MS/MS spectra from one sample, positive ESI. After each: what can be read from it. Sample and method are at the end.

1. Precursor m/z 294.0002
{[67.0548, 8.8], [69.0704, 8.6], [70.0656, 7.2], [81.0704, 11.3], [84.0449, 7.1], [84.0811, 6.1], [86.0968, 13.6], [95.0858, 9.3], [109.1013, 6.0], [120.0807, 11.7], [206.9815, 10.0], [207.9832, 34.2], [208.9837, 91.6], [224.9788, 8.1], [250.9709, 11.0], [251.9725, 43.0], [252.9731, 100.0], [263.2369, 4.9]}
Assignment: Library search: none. Formula: undetermined. Fragments with one fitting formula: 86.0968 C5H12N+, 81.0704 C6H9+, 70.0656 C4H8N+, 69.0704 C5H9+, 67.0548 C5H7+. RT 85 s.

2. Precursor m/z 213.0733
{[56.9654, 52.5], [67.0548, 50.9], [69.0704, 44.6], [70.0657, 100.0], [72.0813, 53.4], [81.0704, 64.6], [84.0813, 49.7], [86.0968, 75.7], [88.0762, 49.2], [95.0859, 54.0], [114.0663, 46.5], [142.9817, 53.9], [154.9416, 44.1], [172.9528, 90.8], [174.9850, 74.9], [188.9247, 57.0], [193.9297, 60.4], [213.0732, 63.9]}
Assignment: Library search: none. Formula: undetermined. Fragments with one fitting formula: 114.0663 C4H8N3O+, 81.0704 C6H9+, 70.0657 C4H8N+, 69.0704 C5H9+, 67.0548 C5H7+. Often a marker: 70.0657 (proline immonium); isomers are possible. RT 80 s.

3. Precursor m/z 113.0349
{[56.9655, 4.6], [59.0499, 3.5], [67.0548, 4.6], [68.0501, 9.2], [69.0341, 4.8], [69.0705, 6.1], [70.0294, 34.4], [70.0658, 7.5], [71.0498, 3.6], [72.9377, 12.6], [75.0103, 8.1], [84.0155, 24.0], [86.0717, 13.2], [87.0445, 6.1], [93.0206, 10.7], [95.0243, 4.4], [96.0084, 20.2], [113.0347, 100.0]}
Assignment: [M+H]+ of C4H4N2O2; best candidate, uncertain: Uracil, O=c1cc[nH]c(=O)[nH]1. RT 89 s.

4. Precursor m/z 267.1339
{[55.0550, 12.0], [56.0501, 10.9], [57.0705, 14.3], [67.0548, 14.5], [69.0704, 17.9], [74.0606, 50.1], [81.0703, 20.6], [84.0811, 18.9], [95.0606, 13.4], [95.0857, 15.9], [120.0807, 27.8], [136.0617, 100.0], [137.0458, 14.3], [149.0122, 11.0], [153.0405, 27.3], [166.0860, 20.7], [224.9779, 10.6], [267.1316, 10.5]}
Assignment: Best ion formula, uncertain: C13H19N2O4+. The call may need more than this one scan. RT 83 s.
Structure candidates for C13H18N2O4 [M+H]+, most likely first: Cc1cc2nc(C(O)C(O)C(O)CO)[nH]c2cc1C (in silico) 0.15; other 0.85

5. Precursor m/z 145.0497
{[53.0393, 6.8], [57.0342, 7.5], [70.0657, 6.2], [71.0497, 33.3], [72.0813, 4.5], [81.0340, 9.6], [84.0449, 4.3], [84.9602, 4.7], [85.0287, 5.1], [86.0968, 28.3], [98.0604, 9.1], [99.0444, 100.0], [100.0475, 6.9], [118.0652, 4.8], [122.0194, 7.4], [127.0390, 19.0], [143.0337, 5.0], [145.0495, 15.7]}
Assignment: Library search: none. Formula: undetermined. Precursor loses H2O to 127.0390, CH2O2 to 99.0444, C2H2O3 to 71.0497. Fragments with one fitting formula: 99.0444 C5H7O2+, 81.0340 C5H5O+, 71.0497 C4H7O+, 57.0342 C3H5O+, 53.0393 C4H5+. RT 90 s.

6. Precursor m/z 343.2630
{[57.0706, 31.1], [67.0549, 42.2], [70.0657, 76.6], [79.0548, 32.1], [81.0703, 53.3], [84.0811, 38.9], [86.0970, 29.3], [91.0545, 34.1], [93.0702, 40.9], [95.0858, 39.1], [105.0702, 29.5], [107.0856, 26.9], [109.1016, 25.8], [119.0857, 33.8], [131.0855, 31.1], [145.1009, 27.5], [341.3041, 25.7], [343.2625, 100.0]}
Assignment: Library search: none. Formula: undetermined. Fragments with one fitting formula: 95.0858 C7H11+, 93.0702 C7H9+, 81.0703 C6H9+, 70.0657 C4H8N+, 67.0549 C5H7+. Often a marker: 70.0657 (proline immonium); isomers are possible. RT 88 s.

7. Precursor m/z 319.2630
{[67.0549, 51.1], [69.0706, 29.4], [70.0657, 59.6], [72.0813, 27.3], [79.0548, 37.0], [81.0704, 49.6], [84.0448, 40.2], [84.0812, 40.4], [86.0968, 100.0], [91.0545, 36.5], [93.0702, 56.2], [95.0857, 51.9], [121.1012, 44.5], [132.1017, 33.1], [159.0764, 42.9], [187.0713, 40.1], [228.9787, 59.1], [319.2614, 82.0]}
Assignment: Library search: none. Formula: undetermined. Fragments with one fitting formula: 95.0857 C7H11+, 93.0702 C7H9+, 86.0968 C5H12N+, 70.0657 C4H8N+, 67.0549 C5H7+. Often a marker: 86.0968 (leucine or isoleucine immonium), 70.0657 (proline immonium); isomers are possible. RT 79 s.

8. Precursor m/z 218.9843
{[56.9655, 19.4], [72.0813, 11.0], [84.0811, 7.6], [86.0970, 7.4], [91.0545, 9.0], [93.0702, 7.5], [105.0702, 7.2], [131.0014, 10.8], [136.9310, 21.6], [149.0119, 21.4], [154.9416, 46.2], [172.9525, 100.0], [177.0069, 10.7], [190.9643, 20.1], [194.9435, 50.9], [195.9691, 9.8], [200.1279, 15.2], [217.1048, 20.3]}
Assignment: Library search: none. Formula: undetermined. RT 91 s.

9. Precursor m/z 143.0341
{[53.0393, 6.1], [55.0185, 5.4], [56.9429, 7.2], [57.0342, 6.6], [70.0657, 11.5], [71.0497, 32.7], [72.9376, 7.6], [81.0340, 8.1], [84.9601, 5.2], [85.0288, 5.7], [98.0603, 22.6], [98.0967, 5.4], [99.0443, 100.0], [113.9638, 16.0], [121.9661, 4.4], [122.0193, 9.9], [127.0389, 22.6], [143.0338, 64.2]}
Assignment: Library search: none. Formula: undetermined. Precursor loses CO2 to 99.0443. Fragments with one fitting formula: 99.0443 C5H7O2+, 81.0340 C5H5O+, 71.0497 C4H7O+, 57.0342 C3H5O+, 53.0393 C4H5+. RT 90 s.

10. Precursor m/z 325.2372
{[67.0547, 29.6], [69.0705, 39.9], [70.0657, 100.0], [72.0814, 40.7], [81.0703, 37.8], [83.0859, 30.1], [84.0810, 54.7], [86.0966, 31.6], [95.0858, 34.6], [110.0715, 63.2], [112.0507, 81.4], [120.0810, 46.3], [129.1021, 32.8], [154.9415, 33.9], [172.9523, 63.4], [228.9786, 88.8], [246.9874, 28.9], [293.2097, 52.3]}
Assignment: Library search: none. Formula: undetermined. Fragments with one fitting formula: 120.0810 C8H10N+, 112.0507 C4H6N3O+, 110.0715 C5H8N3+, 84.0810 C5H10N+, 70.0657 C4H8N+. Often a marker: 120.0810 (phenylalanine immonium), 110.0715 (histidine immonium), 84.0810 (lysine or pipecolate immonium); isomers are possible. RT 92 s.

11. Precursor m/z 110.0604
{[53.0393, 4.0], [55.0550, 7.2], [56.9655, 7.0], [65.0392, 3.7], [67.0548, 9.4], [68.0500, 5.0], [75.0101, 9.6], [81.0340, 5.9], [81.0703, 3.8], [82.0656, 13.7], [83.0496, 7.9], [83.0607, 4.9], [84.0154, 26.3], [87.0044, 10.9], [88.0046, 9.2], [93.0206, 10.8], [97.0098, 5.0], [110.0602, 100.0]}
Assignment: Composition C6H8NO+; not identified further. This scan alone may not settle the call. RT 93 s.

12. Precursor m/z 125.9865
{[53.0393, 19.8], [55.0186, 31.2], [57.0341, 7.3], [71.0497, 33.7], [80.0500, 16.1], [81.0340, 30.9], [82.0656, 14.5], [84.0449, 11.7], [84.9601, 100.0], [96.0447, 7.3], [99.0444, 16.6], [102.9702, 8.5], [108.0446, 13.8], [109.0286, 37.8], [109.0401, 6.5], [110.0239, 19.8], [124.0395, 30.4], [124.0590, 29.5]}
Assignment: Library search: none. Formula: undetermined. RT 89 s.

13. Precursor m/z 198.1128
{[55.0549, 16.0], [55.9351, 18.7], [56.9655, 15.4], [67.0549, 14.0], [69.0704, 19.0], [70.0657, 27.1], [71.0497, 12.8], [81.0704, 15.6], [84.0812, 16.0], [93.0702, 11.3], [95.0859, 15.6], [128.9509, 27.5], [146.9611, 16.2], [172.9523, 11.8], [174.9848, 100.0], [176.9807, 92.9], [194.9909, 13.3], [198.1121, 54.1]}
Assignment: Composition C10H16NO3+; not identified further. RT 84 s.

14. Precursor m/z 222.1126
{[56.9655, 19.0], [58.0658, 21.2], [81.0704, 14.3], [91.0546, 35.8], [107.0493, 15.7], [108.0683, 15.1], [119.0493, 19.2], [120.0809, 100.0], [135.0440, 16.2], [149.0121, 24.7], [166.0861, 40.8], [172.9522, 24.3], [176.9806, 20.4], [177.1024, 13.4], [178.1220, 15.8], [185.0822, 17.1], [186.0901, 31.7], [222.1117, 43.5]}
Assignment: Ion C12H16NO3+, likely [M+H]+ of C12H15NO3; structure open. RT 80 s.
Structure candidates for C12H15NO3 [M+H]+, most likely first: 3-phenyl-2-(propanoylamino)propanoic acid, CCC(=O)NC(Cc1ccccc1)C(=O)O 0.15; other 0.85

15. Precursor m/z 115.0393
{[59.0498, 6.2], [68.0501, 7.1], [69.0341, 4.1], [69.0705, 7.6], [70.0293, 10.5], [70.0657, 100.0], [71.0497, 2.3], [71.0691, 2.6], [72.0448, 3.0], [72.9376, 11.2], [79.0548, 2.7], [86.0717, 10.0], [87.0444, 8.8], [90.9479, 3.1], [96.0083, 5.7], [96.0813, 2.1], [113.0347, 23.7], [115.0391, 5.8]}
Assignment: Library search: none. Formula: undetermined. Fragments with one fitting formula: 87.0444 C4H7O2+, 70.0293 C3H4NO+, 59.0498 C3H7O+. RT 91 s.

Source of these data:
Source: Mus musculus
Acquired on: Q Exactive Plus
Sample metadata: strain: C3H/HeJ; time: 17 days after infection; method: C8 column, positive mode, Q Exactive Plus; treatment: uninfected, no treatment; material: oesophagus; health: healthy
Dataset: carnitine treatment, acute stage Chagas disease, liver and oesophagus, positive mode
